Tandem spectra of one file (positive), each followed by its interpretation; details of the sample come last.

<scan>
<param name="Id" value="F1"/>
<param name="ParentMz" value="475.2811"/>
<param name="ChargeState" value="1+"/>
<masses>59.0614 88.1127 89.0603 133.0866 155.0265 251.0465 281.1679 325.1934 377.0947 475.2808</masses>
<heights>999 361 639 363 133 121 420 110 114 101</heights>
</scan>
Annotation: Fragments with one fitting formula: 89.0603 C4H9O2+, 88.1127 C5H14N+, 59.0614 C2H7N2+. No formula scored well. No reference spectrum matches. Retention 225 s.

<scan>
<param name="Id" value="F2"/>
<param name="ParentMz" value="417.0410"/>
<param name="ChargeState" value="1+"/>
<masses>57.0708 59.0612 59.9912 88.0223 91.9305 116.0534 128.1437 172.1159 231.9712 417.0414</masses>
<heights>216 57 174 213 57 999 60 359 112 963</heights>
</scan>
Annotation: Fragments with one fitting formula: 128.1437 C8H18N+, 59.0612 C2H7N2+, 57.0708 C4H9+. Formula candidates: C13H18N2NaO8S2+ 0.08. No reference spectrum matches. Retention 226 s.

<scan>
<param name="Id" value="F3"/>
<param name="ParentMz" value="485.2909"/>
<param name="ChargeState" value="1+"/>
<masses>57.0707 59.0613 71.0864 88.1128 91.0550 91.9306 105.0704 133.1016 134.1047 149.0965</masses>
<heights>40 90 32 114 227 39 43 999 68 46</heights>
<assignment>"" "" "" "" "C7H7+ benzyl/tropylium" "" "C8H9+" "C10H13+" "" "C10H13O+"</assignment>
</scan>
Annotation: Likely CCCc1ccc(C2OC(C(O)CO)C3OC(c4ccc(CCC)cc4)OC(CCC)C3O2)cc1 (C29H40O6, [M+H]+). Retention 227 s.
Candidates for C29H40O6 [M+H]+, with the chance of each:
- CCCc1ccc(C2OC(C(O)CO)C3OC(c4ccc(CCC)cc4)OC(CCC)C3O2)cc1 0.76
- something else 0.24

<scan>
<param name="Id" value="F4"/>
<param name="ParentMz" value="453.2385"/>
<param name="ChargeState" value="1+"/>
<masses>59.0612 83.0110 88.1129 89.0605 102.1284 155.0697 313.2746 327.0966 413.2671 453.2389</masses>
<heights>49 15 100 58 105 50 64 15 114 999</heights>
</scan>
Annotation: Fragments with one fitting formula: 102.1284 C6H16N+, 89.0605 C4H9O2+, 88.1129 C5H14N+, 59.0612 C2H7N2+. No formula scored well. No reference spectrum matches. Retention 227 s.

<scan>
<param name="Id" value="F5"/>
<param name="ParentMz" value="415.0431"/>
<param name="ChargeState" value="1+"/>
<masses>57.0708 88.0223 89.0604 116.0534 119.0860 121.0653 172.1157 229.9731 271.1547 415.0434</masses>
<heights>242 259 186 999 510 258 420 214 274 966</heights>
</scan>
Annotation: Fragments with one fitting formula: 119.0860 C9H11+, 89.0604 C4H9O2+, 57.0708 C4H9+. No formula scored well. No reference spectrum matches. Retention 228 s.

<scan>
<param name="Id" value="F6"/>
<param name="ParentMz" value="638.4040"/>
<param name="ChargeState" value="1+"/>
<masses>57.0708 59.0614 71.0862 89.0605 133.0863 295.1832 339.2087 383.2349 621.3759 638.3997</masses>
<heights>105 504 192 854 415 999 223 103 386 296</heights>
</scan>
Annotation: Fragments with one fitting formula: 89.0605 C4H9O2+, 71.0862 C5H11+, 59.0614 C2H7N2+, 57.0708 C4H9+. Formula candidates: C33H56N3O9+ 0.24. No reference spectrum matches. Retention 229 s.

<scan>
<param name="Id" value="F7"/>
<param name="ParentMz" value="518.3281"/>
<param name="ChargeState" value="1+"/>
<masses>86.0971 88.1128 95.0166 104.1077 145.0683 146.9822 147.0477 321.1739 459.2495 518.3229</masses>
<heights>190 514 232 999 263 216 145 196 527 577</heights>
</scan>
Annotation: Fragments with one fitting formula: 104.1077 C5H14NO+, 88.1128 C5H14N+, 86.0971 C5H12N+. Formula candidates: C30H48NO4S+ 0.09. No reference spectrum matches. Retention 231 s.

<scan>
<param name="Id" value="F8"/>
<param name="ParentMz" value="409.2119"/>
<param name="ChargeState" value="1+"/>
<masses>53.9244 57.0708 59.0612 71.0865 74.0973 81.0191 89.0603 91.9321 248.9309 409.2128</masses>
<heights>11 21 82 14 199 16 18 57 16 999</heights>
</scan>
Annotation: Ion formula C21H35ClNaO4+; adduct and structure open. Another ion of the same compound would help confirm this. Retention 231 s.

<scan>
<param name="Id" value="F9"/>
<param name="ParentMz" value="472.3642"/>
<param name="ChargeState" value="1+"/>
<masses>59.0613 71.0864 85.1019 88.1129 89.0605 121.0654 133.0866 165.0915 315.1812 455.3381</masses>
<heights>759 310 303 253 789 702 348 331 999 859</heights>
<assignment>"" "C5H11+" "C6H13+" "" "" "C8H9O+" "" "C10H13O2+" "C16H27O6+" "C26H47O6+"</assignment>
</scan>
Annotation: Tentative composition C26H50NO6+. Retention 234 s.

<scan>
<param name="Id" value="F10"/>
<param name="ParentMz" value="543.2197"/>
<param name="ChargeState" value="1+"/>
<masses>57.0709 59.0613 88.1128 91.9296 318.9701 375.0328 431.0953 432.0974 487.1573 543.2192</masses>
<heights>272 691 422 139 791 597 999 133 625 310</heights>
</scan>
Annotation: Precursor loses C4H8 to 487.1573. Fragments with one fitting formula: 88.1128 C5H14N+, 59.0613 C2H7N2+, 57.0709 C4H9+. Formula candidates: C24H35N2O12+ 0.09. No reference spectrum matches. Retention 235 s.

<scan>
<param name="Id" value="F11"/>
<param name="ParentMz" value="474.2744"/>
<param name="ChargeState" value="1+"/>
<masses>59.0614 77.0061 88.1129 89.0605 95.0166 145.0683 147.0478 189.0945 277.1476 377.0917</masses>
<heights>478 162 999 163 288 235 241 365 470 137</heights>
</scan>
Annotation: Fragments with one fitting formula: 89.0605 C4H9O2+, 88.1129 C5H14N+, 59.0614 C2H7N2+. No formula scored well. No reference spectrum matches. Retention 236 s.

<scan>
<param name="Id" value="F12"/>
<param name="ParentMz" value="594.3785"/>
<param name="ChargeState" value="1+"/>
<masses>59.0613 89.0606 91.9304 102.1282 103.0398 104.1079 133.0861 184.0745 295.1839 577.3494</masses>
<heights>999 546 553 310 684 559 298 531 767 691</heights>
<assignment>"" "C4H9O2+" "" "C6H16N+" "C4H7O3+" "C5H14NO+" "C6H13O3+" "C5H15NO4P+" "" "C29H54O9P+"</assignment>
</scan>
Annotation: Ion formula C29H57NO9P+; adduct and structure open. Likely class: Glycerophospholipids. This scan alone may not settle the call. Retention 237 s.

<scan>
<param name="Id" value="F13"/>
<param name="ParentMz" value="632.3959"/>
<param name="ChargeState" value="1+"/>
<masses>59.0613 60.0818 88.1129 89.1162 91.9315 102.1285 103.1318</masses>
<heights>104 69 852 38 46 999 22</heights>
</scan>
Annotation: Fragments with one fitting formula: 102.1285 C6H16N+, 88.1129 C5H14N+, 60.0818 C3H10N+, 59.0613 C2H7N2+. No formula scored well. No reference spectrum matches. Retention 239 s.

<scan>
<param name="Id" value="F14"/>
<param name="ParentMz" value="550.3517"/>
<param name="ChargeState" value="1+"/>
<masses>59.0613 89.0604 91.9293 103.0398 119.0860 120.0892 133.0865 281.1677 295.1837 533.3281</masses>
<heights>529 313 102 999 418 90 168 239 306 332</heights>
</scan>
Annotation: Precursor loses NH3 to 533.3281. Fragments with one fitting formula: 119.0860 C9H11+, 103.0398 C4H7O3+, 89.0604 C4H9O2+, 59.0613 C2H7N2+. Formula candidates: C24H46F2N7O5+ 0.29; C29H48N3O7+ 0.25. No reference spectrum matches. Retention 242 s.

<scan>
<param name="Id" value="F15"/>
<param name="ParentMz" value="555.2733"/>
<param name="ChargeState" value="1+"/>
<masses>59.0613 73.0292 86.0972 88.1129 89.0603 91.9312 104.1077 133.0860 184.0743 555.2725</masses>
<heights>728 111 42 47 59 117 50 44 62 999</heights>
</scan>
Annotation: Fragments with one fitting formula: 104.1077 C5H14NO+, 89.0603 C4H9O2+, 88.1129 C5H14N+, 86.0972 C5H12N+, 73.0292 C3H5O2+, 59.0613 C2H7N2+. No formula scored well. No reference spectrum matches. Retention 243 s.

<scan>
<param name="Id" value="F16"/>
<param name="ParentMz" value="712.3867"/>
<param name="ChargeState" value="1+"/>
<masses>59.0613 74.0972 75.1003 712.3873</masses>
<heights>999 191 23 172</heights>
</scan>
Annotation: Fragments with one fitting formula: 74.0972 C4H12N+, 59.0613 C2H7N2+. No formula scored well. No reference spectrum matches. Retention 245 s.

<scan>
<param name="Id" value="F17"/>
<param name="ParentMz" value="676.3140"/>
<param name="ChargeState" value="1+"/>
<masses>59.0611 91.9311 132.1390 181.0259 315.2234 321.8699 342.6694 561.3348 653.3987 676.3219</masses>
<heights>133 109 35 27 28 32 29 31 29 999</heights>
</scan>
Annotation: Tentative composition C33H53NNaO8P2+. Another ion of the same compound would help confirm this. Retention 246 s.

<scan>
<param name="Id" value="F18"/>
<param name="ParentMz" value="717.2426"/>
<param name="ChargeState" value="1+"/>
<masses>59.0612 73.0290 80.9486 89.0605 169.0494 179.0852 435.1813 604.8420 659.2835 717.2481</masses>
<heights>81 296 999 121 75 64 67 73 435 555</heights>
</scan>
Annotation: Fragments with one fitting formula: 89.0605 C4H9O2+, 73.0290 C3H5O2+, 59.0612 C2H7N2+. No formula scored well. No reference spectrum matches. Retention 249 s.

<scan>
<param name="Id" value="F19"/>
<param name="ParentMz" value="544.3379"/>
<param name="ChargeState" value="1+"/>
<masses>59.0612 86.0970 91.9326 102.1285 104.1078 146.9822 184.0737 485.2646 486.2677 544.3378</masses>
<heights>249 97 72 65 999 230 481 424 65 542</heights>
<assignment>"" "C5H12N+" "" "C6H16N+" "C5H14NO+" "C2H5NaO4P+" "" "C23H43NaO7P+" "" "precursor"</assignment>
</scan>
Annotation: Likely formula C26H52NO7P ([M+Na]+, ion C26H52NNaO7P+). Retention 250 s.

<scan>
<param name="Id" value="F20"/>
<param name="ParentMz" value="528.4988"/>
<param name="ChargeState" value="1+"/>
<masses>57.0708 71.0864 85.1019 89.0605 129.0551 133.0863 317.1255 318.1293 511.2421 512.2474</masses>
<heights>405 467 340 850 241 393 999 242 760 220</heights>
<assignment>"C4H9+" "C5H11+" "C6H13+" "" "C6H9O3+" "" "" "" "" ""</assignment>
</scan>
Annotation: Likely formula C32H62O4 ([M+NH4]+, ion C32H66NO4+). Retention 252 s.
Candidates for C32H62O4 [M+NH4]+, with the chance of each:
- bis(11-methyldodecyl) hexanedioate, CC(C)CCCCCCCCCCOC(=O)CCCCC(=O)OCCCCCCCCCCC(C)C 0.09
- ditridecyl hexanedioate, CCCCCCCCCCCCCOC(=O)CCCCC(=O)OCCCCCCCCCCCCC 0.08
- something else 0.83

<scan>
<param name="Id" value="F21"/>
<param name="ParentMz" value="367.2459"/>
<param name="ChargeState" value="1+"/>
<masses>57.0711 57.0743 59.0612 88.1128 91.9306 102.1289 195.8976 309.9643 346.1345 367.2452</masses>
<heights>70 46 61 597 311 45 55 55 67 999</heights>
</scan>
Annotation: Fragments with one fitting formula: 102.1289 C6H16N+, 88.1128 C5H14N+, 59.0612 C2H7N2+, 57.0711 C4H9+. No formula scored well. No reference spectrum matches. Retention 254 s.

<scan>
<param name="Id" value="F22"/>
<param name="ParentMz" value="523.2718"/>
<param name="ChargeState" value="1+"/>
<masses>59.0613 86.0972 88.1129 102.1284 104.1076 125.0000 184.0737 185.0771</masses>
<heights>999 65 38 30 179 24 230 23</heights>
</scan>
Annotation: Fragments with one fitting formula: 104.1076 C5H14NO+, 86.0972 C5H12N+, 59.0613 C2H7N2+. No formula scored well. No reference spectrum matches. Retention 257 s.

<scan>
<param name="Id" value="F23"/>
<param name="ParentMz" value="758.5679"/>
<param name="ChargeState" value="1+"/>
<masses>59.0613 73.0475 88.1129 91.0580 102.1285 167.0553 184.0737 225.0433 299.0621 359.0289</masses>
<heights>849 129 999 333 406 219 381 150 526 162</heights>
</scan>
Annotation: Tentative composition C42H81NO8P+. Retention 259 s.

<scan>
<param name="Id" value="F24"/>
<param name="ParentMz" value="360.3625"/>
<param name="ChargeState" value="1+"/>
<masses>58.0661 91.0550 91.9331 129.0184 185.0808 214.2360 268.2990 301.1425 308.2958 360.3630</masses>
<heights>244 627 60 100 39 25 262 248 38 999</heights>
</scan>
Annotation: Fragments with one fitting formula: 91.0550 C7H7+, 58.0661 C3H8N+. No formula scored well. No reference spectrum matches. Retention 259 s.

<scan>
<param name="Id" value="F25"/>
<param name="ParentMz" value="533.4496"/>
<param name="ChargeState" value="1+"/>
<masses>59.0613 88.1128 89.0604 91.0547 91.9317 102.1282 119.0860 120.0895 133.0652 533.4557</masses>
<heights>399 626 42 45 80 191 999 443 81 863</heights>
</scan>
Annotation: Fragments with one fitting formula: 119.0860 C9H11+, 102.1282 C6H16N+, 88.1128 C5H14N+, 59.0613 C2H7N2+. No formula scored well. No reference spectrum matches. Retention 268 s.

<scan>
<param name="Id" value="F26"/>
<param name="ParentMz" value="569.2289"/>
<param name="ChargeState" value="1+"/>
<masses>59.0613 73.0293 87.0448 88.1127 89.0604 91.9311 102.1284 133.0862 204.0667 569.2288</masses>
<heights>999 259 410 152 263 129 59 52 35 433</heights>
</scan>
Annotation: Fragments with one fitting formula: 102.1284 C6H16N+, 89.0604 C4H9O2+, 88.1127 C5H14N+, 87.0448 C4H7O2+, 73.0293 C3H5O2+, 59.0613 C2H7N2+. No formula scored well. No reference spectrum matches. Retention 269 s.

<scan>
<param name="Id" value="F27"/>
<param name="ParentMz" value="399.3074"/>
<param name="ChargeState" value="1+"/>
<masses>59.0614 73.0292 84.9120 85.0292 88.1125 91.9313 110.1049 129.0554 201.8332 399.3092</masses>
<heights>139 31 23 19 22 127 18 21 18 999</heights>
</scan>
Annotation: Ion formula C21H44NaO5+; adduct and structure open. Another ion of the same compound would help confirm this. Retention 269 s.

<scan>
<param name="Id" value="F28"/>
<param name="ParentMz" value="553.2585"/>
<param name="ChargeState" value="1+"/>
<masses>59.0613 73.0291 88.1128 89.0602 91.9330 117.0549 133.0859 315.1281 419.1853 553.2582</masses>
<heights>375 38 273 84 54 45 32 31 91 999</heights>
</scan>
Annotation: Fragments with one fitting formula: 117.0549 C5H9O3+, 89.0602 C4H9O2+, 88.1128 C5H14N+, 73.0291 C3H5O2+, 59.0613 C2H7N2+. No formula scored well. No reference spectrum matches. Retention 272 s.

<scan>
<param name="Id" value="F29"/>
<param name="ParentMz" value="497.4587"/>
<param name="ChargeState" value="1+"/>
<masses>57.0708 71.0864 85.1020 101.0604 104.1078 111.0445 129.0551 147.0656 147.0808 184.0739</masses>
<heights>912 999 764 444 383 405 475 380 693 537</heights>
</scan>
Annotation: Fragments with one fitting formula: 104.1078 C5H14NO+, 85.1020 C6H13+, 71.0864 C5H11+, 57.0708 C4H9+. No formula scored well. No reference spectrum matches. Retention 273 s.

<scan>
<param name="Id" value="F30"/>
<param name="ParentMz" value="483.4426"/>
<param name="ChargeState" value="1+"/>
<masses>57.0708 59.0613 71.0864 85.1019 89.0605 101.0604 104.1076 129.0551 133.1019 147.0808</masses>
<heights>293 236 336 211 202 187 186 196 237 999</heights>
<assignment>"C4H9+" "" "C5H11+" "C6H13+" "" "C5H9O2+" "" "C6H9O3+" "C10H13+" "C10H11O+"</assignment>
</scan>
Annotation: Tentative composition C30H59O4+. Retention 277 s.

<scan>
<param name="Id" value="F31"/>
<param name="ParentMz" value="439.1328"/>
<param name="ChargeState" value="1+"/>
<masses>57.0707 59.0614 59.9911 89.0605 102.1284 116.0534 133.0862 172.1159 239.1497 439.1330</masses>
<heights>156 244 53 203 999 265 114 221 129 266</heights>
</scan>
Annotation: Fragments with one fitting formula: 102.1284 C6H16N+, 89.0605 C4H9O2+, 59.0614 C2H7N2+, 57.0707 C4H9+. No formula scored well. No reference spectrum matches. Retention 295 s.

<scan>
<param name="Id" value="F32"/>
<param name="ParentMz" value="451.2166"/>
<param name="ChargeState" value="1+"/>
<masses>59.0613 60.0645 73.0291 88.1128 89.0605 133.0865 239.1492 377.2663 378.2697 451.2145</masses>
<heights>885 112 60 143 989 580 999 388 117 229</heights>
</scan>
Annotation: Fragments with one fitting formula: 89.0605 C4H9O2+, 88.1128 C5H14N+, 73.0291 C3H5O2+, 59.0613 C2H7N2+. No formula scored well. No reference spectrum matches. Retention 297 s.

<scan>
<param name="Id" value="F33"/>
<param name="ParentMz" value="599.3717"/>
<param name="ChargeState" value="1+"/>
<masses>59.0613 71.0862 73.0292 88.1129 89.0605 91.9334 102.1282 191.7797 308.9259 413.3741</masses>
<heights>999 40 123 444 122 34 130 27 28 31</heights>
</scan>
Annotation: Fragments with one fitting formula: 102.1282 C6H16N+, 89.0605 C4H9O2+, 88.1129 C5H14N+, 73.0292 C3H5O2+, 59.0613 C2H7N2+. No formula scored well. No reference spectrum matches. Retention 303 s.

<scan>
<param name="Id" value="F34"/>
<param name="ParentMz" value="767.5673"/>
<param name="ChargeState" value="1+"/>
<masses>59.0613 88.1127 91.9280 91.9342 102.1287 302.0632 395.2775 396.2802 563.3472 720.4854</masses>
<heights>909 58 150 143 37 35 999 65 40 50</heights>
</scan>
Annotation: Fragments with one fitting formula: 88.1127 C5H14N+, 59.0613 C2H7N2+. No formula scored well. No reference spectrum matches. Retention 304 s.

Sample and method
Species: Homo sapiens
Instrument: Q-Exactive
Preparation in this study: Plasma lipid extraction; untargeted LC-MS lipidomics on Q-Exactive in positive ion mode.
Run details: material: plasma; method: positive mode LC-MS, Q-Exactive; clinical group: early-stage lung cancer
Title: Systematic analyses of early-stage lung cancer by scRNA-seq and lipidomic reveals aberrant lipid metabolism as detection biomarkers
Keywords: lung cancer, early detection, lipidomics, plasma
